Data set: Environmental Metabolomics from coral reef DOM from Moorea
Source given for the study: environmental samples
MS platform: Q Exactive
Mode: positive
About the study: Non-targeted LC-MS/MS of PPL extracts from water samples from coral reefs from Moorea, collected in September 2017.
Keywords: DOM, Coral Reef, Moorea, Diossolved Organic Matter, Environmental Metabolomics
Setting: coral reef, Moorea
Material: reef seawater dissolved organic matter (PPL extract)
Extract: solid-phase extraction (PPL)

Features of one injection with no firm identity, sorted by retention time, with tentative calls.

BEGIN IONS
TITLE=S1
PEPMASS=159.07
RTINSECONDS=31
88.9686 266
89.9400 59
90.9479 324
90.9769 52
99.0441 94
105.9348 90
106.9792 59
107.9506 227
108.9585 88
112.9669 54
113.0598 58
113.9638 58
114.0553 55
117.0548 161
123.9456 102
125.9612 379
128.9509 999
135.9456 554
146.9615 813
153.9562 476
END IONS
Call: Reads as inorganic or metal-containing ion. A better scan would help confirm this.

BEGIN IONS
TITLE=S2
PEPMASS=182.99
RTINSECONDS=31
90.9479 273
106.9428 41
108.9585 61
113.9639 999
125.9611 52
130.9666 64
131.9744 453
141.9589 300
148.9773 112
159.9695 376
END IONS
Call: Reads as inorganic or metal-containing ion.

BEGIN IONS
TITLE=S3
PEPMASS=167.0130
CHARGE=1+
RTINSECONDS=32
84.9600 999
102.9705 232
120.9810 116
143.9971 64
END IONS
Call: Reads as inorganic or metal-containing ion.

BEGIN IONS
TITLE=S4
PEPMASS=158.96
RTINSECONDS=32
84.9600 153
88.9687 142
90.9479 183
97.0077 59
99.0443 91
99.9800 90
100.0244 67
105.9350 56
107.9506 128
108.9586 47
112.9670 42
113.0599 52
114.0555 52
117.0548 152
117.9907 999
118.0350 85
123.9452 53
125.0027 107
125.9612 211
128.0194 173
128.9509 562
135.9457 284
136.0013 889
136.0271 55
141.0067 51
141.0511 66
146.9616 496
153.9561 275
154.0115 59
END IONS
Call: Reads as inorganic or metal-containing ion. A better scan would help confirm this.

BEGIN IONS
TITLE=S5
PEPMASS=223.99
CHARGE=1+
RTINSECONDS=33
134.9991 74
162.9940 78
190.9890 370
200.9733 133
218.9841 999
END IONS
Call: Reads as metal adduct ion.

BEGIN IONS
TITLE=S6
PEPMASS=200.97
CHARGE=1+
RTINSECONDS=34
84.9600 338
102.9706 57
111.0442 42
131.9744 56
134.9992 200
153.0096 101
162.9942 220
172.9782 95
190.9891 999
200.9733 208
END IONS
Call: Reads as iron adduct ion (FeC3H8NO4Na+). A better scan would help confirm this.

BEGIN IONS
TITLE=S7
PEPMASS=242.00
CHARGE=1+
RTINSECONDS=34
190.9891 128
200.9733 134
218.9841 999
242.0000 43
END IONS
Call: Reads as inorganic or metal-containing ion.

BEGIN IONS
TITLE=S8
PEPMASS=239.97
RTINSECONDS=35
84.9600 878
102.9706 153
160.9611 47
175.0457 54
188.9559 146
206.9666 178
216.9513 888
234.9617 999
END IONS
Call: Reads as inorganic or metal-containing ion.

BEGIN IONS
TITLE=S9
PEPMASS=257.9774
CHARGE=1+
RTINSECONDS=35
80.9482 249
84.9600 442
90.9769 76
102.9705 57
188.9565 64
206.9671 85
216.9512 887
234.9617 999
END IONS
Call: Reads as inorganic or metal-containing ion.

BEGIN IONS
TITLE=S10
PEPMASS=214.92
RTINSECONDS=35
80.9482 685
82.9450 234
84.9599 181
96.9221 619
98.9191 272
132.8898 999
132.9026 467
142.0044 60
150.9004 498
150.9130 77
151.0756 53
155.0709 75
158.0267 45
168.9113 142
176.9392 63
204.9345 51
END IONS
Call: Reads as inorganic or metal-containing ion.

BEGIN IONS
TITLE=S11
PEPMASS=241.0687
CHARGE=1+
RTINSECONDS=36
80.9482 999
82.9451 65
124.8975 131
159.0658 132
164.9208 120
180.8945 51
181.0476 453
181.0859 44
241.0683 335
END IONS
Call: Fragments with one fitting formula: 159.0658 C7H11O4+.

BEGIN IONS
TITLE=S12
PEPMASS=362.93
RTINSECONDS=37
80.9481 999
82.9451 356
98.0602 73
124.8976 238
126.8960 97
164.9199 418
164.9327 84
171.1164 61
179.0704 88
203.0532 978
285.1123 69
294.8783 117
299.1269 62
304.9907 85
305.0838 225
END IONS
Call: Reads as inorganic or metal-containing ion.

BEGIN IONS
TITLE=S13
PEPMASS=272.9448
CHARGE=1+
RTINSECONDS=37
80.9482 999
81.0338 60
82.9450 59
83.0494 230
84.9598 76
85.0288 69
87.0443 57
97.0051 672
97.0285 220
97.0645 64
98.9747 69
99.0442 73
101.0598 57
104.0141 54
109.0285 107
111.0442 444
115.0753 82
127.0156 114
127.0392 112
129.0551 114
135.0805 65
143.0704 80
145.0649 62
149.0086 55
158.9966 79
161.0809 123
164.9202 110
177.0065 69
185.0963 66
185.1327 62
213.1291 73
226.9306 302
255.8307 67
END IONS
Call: Reads as inorganic or metal-containing ion. A better scan would help confirm this.

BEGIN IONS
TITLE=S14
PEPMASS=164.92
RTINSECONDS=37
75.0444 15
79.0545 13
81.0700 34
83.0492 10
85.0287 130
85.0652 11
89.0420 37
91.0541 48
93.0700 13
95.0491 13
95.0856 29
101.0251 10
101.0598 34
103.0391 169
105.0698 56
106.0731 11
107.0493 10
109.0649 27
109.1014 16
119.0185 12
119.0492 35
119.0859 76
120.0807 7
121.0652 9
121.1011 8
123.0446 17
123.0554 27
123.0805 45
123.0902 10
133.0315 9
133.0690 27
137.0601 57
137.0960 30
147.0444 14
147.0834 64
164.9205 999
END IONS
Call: No annotation.

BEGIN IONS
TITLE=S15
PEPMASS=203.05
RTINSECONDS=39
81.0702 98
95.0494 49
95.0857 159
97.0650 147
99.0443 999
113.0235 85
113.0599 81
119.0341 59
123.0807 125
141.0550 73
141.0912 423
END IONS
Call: Fragments with one fitting formula: 141.0550 C7H9O3+, 113.0599 C6H9O2+, 113.0235 C5H5O3+, 99.0443 C5H7O2+, 97.0650 C6H9O+, 81.0702 C6H9+.
